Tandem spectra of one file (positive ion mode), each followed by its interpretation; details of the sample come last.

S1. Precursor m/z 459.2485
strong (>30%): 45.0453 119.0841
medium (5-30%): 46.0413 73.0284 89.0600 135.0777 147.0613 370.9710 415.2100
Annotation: By mass alone: 89.0600 C4H9O2+, 73.0284 C3H5O2+. Formula: undetermined. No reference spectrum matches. Observed at 3466 s.

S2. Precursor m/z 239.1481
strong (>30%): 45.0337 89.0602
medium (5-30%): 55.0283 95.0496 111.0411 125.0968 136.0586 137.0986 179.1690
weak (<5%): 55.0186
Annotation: [M+H]+ of C10H22O6; probably pentaethylene glycol, OCCOCCOCCOCCOCCO or a near isomer. Likely class: Organooxygen compounds. Observed at 3399 s.
Chance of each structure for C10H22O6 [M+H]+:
pentaethylene glycol, OCCOCCOCCOCCOCCO (37%)
other (63%)
Peaks:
m/z 125.0968 C8H13O+
m/z 95.0496 C6H7O+
m/z 89.0602 C4H9O2+
m/z 55.0186 C3H3O+
m/z 45.0337 C2H5O+

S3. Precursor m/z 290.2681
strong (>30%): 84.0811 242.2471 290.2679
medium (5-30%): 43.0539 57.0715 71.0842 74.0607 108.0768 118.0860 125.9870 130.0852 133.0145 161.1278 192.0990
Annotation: Ion C16H36NO3+, likely [M+H]+ of C16H35NO3; structure open. Observed at 3442 s.
Chance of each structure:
16-hydroxypalmitic acid, O=C(O)CCCCCCCCCCCCCCCO as [M+NH4]+ (13%)
hydroxyhexadecanoate, CCCCCCCCCCCCCCC(O)C(=O)O as [M+NH4]+ (4%)
CCCCC(CC)COCC(O)CNCC(C)COC as [M+H]+ (3%)
other (80%)
Peaks:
m/z 290.2679 C16H36NO3+ precursor
m/z 242.2471 C15H32NO+ loss of CH4O2
m/z 130.0852 C6H12NO2+
m/z 118.0860 C5H12NO2+
m/z 84.0811 C5H10N+
m/z 74.0607 C3H8NO+
m/z 43.0539 C3H7+

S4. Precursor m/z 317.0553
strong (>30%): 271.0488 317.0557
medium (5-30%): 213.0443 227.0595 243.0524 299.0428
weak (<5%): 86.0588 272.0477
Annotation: Mass differences fit CH2O2 to 271.0488. Formula candidates: C10H13N4O6S+ (94% of fragment height). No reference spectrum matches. Observed at 3493 s.

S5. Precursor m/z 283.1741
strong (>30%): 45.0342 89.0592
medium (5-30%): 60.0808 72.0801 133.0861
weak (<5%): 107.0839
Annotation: [M+H]+ of C12H26O7; best candidate, uncertain: Hexaethylene glycol, OCCOCCOCCOCCOCCOCCO. Observed at 3458 s.
Chance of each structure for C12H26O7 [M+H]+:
Hexaethylene glycol, OCCOCCOCCOCCOCCOCCO (68%)
other (32%)
Peaks:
m/z 133.0861 C6H13O3+
m/z 89.0592 C4H9O2+
m/z 45.0342 C2H5O+

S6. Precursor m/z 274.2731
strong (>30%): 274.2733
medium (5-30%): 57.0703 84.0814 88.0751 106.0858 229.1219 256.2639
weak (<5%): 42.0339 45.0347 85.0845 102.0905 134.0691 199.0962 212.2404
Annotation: [M+H]+ of C16H35NO2; probably Lauryldiethanolamine, CCCCCCCCCCCCN(CCO)CCO or a near isomer. Likely class: Organonitrogen compounds. Observed at 3415 s.
Chance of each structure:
Lauryldiethanolamine, CCCCCCCCCCCCN(CCO)CCO as [M+H]+ (83%)
Palmitic acid, CCCCCCCCCCCCCCCC(=O)O as [M+NH4]+ (8%)
other (9%)
Peaks:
m/z 274.2733 C16H36NO2+ precursor
m/z 256.2639 C16H34NO+ loss of H2O
m/z 106.0858 C4H12NO2+
m/z 102.0905 C5H12NO+
m/z 88.0751 C4H10NO+
m/z 84.0814 C5H10N+
m/z 57.0703 C4H9+
m/z 42.0339 C2H4N+

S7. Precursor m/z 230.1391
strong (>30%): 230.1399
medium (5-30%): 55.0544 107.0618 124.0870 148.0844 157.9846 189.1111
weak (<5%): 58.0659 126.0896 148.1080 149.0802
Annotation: Ion formula C12H16N5+; adduct and structure open. A better scan would help confirm this. Observed at 3434 s.

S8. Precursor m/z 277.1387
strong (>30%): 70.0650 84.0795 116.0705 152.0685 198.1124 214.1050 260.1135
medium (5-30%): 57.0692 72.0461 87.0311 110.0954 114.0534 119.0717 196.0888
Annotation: Ion C11H21N2O6+, likely [M+H]+ of C11H20N2O6; structure open. Observed at 3439 s.
Chance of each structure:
NCCCC(NC(CCCC(=O)O)C(=O)O)C(=O)O as [M+H]+ (7%)
O=C(NC1C(O)OC(CO)C(O)C1O)C1CCCN1 as [M+H]+ (5%)
NCCCC(NCC(=O)C(O)C(O)C(O)CO)C(=O)O as [M+H-H2O]+ (5%)
NC(CCCNCC1(O)OCC(O)C(O)C1O)C(=O)O as [M+H-H2O]+ (3%)
other (80%)
Peaks:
m/z 260.1135 C11H18NO6+ loss of NH3
m/z 198.1124 C10H16NO3+ loss of CH5NO3
m/z 116.0705 C5H10NO2+
m/z 110.0954 C7H12N+
m/z 70.0650 C4H8N+
m/z 57.0692 C4H9+

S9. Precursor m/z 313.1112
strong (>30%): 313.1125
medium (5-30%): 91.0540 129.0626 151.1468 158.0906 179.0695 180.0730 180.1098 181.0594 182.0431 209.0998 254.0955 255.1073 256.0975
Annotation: Ion C10H18N4NaO6+, likely [M+Na]+ of C10H18N4O6; structure open. Likely class: Carboxylic acids and derivatives. Another ion of the same compound would help confirm this. Observed at 3492 s.
Peaks:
m/z 313.1125 C10H18N4NaO6+ precursor
m/z 209.0998 C7H14N4NaO2+
m/z 182.0431 C6H9NNaO4+
m/z 180.1098 C7H15N3NaO+
m/z 180.0730 C6H11N3NaO2+
m/z 179.0695 C8H9N3O2+•
m/z 158.0906 C4H13N3NaO2+
m/z 129.0626 C3H10N2NaO2+
m/z 91.0540 C7H7+

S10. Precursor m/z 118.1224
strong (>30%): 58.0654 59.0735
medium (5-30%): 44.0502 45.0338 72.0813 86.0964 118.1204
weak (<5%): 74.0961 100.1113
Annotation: [M+H]+ of C6H15NO, probably N,N-Diethylethanolamine, CCN(CC)CCO. Likely class: Organonitrogen compounds. Observed at 3470 s.
Chance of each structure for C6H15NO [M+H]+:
N,N-Diethylethanolamine, CCN(CC)CCO (80%)
other (20%)
Peaks:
m/z 100.1113 C6H14N+ loss of H2O
m/z 86.0964 C5H12N+ loss of CH4O
m/z 74.0961 C4H12N+ loss of C2H4O
m/z 72.0813 C4H10N+ loss of C2H6O
m/z 58.0654 C3H8N+ loss of C3H8O
m/z 45.0338 C2H5O+ loss of C4H11N
m/z 44.0502 C2H6N+ loss of C4H10O

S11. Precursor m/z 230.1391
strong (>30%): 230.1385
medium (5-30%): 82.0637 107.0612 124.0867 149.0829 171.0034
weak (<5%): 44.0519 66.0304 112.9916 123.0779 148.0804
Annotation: Ion formula probably C12H16N5+. Observed at 3467 s.
Peaks:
m/z 230.1385 C12H16N5+ precursor
m/z 149.0829 C7H9N4+ loss of C5H7N
m/z 124.0867 C6H10N3+
m/z 123.0779 C6H9N3+•
m/z 107.0612 C6H7N2+

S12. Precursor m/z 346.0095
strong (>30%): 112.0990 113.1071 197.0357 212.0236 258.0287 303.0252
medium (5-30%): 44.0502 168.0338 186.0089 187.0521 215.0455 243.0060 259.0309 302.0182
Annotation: By mass alone: 113.1071 C6H13N2+, 44.0502 C2H6N+. Formula: undetermined. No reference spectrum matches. Observed at 3426 s.

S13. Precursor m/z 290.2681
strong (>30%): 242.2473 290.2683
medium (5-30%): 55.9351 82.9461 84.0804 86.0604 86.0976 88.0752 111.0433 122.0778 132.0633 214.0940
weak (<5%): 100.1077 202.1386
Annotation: Ion formula probably C16H36NO3+. Observed at 3477 s.
Chance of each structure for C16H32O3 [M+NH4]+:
16-hydroxypalmitic acid, O=C(O)CCCCCCCCCCCCCCCO (26%)
other (74%)
Peaks:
m/z 290.2683 C16H36NO3+ precursor
m/z 242.2473 C15H32NO+ loss of CH4O2
m/z 88.0752 C4H10NO+
m/z 86.0604 C4H8NO+
m/z 84.0804 C5H10N+

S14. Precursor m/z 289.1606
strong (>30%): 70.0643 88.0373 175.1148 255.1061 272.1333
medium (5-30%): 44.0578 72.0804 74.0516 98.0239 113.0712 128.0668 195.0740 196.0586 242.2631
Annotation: Mass differences fit NH3 to 272.1333. By mass alone: 72.0804 C4H10N+, 70.0643 C4H8N+. Formula: undetermined. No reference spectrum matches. Observed at 3412 s.

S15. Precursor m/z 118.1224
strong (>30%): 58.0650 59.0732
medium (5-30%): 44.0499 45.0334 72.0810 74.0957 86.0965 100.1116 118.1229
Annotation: [M+H]+ of C6H15NO, probably N,N-Diethylethanolamine, CCN(CC)CCO. Likely class: Organonitrogen compounds. Observed at 3404 s.
Chance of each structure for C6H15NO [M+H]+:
N,N-Diethylethanolamine, CCN(CC)CCO (80%)
other (20%)
Peaks:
m/z 118.1229 C6H16NO+ precursor
m/z 100.1116 C6H14N+ loss of H2O
m/z 86.0965 C5H12N+ loss of CH4O
m/z 74.0957 C4H12N+ loss of C2H4O
m/z 72.0810 C4H10N+ loss of C2H6O
m/z 58.0650 C3H8N+ loss of C3H8O
m/z 45.0334 C2H5O+ loss of C4H11N
m/z 44.0499 C2H6N+ loss of C4H10O

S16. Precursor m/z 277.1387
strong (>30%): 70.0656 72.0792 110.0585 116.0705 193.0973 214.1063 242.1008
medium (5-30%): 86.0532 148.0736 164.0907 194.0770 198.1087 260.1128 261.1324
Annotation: Ion C11H21N2O6+, likely [M+H]+ of C11H20N2O6; structure open. Likely class: Carboxylic acids and derivatives. Observed at 3473 s.
Peaks:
m/z 260.1128 C11H18NO6+ loss of NH3
m/z 242.1008 C11H16NO5+ loss of H2O + NH3
m/z 214.1063 C10H16NO4+ loss of CH5NO2
m/z 193.0973 C10H13N2O2+ loss of CH8O4
m/z 164.0907 C6H14NO4+
m/z 116.0705 C5H10NO2+
m/z 70.0656 C4H8N+

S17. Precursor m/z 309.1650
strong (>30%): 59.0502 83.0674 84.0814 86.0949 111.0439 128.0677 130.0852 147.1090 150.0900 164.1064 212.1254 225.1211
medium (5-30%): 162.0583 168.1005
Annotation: Ion C12H25N2O7+, likely [M+H]+ of C12H24N2O7; structure open. Observed at 3481 s.
Chance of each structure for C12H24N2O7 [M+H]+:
fructosyl-lysine, NC(CCCCNCC(=O)C(O)C(O)C(O)CO)C(=O)O (35%)
NCCCCC(NCC1(O)OCC(O)C(O)C1O)C(=O)O (5%)
NC(CCCCNCC1(O)OCC(O)C(O)C1O)C(=O)O (3%)
other (57%)
Peaks:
m/z 164.1064 C10H14NO+
m/z 130.0852 C6H12NO2+
m/z 111.0439 C6H7O2+
m/z 84.0814 C5H10N+
m/z 59.0502 C3H7O+

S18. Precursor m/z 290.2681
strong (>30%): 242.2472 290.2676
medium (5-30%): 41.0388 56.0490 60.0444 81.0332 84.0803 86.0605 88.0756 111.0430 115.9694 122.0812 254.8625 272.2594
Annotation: Ion formula probably C16H36NO3+. Observed at 3408 s.
Chance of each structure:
16-hydroxypalmitic acid, O=C(O)CCCCCCCCCCCCCCCO as [M+NH4]+ (26%)
N,N-bis(2-hydroxyethyl)dodecan-1-amine oxide, CCCCCCCCCCCC[N+]([O-])(CCO)CCO as [M+H]+ (6%)
other (68%)
Peaks:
m/z 290.2676 C16H36NO3+ precursor
m/z 272.2594 C16H34NO2+ loss of H2O
m/z 242.2472 C15H32NO+ loss of CH4O2
m/z 122.0812 C4H12NO3+
m/z 88.0756 C4H10NO+
m/z 86.0605 C4H8NO+
m/z 84.0803 C5H10N+
m/z 81.0332 C5H5O+
m/z 60.0444 C2H6NO+
m/z 56.0490 C3H6N+
m/z 41.0388 C3H5+

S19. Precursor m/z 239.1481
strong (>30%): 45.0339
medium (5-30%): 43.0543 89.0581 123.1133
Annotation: [M+H]+ of C10H22O6; best candidate, uncertain: pentaethylene glycol, OCCOCCOCCOCCOCCO. Observed at 3463 s.
Chance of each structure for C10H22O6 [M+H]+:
pentaethylene glycol, OCCOCCOCCOCCOCCO (51%)
other (49%)
Peaks:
m/z 45.0339 C2H5O+
m/z 43.0543 C3H7+

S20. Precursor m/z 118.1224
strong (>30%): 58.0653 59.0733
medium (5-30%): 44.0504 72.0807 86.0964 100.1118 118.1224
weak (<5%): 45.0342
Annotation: [M+H]+ of C6H15NO, probably N,N-Diethylethanolamine, CCN(CC)CCO. Observed at 3436 s.
Chance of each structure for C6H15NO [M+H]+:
N,N-Diethylethanolamine, CCN(CC)CCO (79%)
other (21%)
Peaks:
m/z 118.1224 C6H16NO+ precursor
m/z 100.1118 C6H14N+ loss of H2O
m/z 86.0964 C5H12N+ loss of CH4O
m/z 72.0807 C4H10N+ loss of C2H6O
m/z 58.0653 C3H8N+ loss of C3H8O
m/z 45.0342 C2H5O+ loss of C4H11N
m/z 44.0504 C2H6N+ loss of C4H10O

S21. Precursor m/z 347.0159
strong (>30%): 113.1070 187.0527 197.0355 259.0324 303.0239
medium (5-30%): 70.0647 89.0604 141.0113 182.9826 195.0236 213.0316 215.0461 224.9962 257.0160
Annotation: By mass alone: 113.1070 C6H13N2+, 89.0604 C4H9O2+, 70.0647 C4H8N+. Formula: undetermined. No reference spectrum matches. Observed at 3483 s.

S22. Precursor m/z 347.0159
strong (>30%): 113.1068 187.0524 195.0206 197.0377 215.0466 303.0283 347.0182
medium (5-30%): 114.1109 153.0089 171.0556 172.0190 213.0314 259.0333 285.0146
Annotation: Mass differences fit CO2 to 303.0283. By mass alone: 113.1068 C6H13N2+. Formula: undetermined. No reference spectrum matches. Observed at 3450 s.

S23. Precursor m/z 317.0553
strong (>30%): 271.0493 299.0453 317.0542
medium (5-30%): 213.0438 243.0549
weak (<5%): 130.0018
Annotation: Mass differences fit H2O to 299.0453, CH2O2 to 271.0493, C2H2O3 to 243.0549. Formula candidates: C10H13N4O6S+ (84% of fragment height). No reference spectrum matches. Observed at 3461 s.

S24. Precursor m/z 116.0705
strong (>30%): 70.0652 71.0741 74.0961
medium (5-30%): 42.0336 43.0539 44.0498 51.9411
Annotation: [M+H]+ of C5H9NO2; best candidate, uncertain: Proline, O=C(O)C1CCCN1. Likely class: Carboxylic acids and derivatives. Observed at 3484 s.
Chance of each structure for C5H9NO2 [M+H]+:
Proline, O=C(O)C1CCCN1 (53%)
2-amino-3-methylbut-3-enoic acid, C=C(C)C(N)C(=O)O (4%)
other (43%)
Peaks:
m/z 70.0652 C4H8N+ loss of CH2O2
m/z 44.0498 C2H6N+ loss of C3H4O2
m/z 43.0539 C3H7+ loss of C2H3NO2
m/z 42.0336 C2H4N+ loss of C3H6O2

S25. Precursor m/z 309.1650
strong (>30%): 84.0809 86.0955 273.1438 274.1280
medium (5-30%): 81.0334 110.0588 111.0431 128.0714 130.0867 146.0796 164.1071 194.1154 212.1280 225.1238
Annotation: [M+H]+ of C12H24N2O7; best candidate, uncertain: fructosyl-lysine, NC(CCCCNCC(=O)C(O)C(O)C(O)CO)C(=O)O. Observed at 3445 s.
Chance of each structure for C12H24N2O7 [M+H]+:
fructosyl-lysine, NC(CCCCNCC(=O)C(O)C(O)C(O)CO)C(=O)O (58%)
NCCCCC(NCC1(O)OCC(O)C(O)C1O)C(=O)O (4%)
other (38%)
Peaks:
m/z 274.1280 C12H20NO6+ loss of H2O + NH3
m/z 273.1438 C12H21N2O5+ loss of 2 H2O
m/z 225.1238 C11H17N2O3+ loss of CH8O4
m/z 212.1280 C11H18NO3+ loss of CH7NO4
m/z 164.1071 C10H14NO+
m/z 130.0867 C6H12NO2+
m/z 128.0714 C6H10NO2+
m/z 111.0431 C6H7O2+
m/z 110.0588 C6H8NO+
m/z 86.0955 C5H12N+
m/z 84.0809 C5H10N+
m/z 81.0334 C5H5O+

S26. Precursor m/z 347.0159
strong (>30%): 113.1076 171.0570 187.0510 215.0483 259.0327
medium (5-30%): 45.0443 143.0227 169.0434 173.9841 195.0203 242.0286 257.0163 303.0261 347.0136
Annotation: Mass differences fit CO2 to 303.0261. By mass alone: 113.1076 C6H13N2+. Formula candidates: C13H17BrClN2O2+ (80% of fragment height). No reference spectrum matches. Observed at 3416 s.

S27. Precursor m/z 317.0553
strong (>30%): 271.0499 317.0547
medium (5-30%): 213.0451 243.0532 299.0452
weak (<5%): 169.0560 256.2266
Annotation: Ion formula probably C13H12F3N2O2S+. A better scan would help confirm this. Observed at 3429 s.
Chance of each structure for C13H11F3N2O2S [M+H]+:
CC(C(=O)O)c1ccc(Nc2nc(C(F)(F)F)cs2)cc1 (22%)
other (78%)
Peaks:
m/z 317.0547 C13H12F3N2O2S+ precursor
m/z 299.0452 C13H10F3N2OS+ loss of H2O
m/z 271.0499 C12H10F3N2S+ loss of CH2O2
m/z 213.0451 C12H6FN2O+
m/z 169.0560 C8H7F2N2+

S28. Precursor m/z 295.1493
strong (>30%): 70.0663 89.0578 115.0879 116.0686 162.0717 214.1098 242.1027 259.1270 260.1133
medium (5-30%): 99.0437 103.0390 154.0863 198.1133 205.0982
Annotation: Ion formula probably C11H23N2O7+. Observed at 3418 s.
Peaks:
m/z 260.1133 C11H18NO6+ loss of H2O + NH3
m/z 259.1270 C11H19N2O5+ loss of 2 H2O
m/z 242.1027 C11H16NO5+ loss of 2 H2O + NH3
m/z 205.0982 C11H13N2O2+ loss of H10O5
m/z 198.1133 C10H16NO3+ loss of CH7NO4
m/z 154.0863 C8H12NO2+
m/z 103.0390 C4H7O3+
m/z 99.0437 C5H7O2+

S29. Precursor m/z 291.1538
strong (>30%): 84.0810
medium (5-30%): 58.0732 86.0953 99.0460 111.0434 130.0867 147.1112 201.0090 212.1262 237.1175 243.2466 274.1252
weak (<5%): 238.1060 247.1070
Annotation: Ion formula probably C12H23N2O6+. Likely class: Carboxylic acids and derivatives. Observed at 3435 s.
Chance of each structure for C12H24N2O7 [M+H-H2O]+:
fructosyl-lysine, NC(CCCCNCC(=O)C(O)C(O)C(O)CO)C(=O)O (10%)
other (90%)
Peaks:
m/z 238.1060 C12H16NO4+ loss of 2 H2O + NH3
m/z 130.0867 C6H12NO2+
m/z 111.0434 C6H7O2+
m/z 86.0953 C5H12N+
m/z 84.0810 C5H10N+

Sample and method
Source: Homo sapiens
MS platform: 6545 Q-TOF LC/MS
Run details: dose: 10 uL injection
Data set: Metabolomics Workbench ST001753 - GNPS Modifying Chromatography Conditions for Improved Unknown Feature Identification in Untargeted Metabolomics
Keywords: GNPS
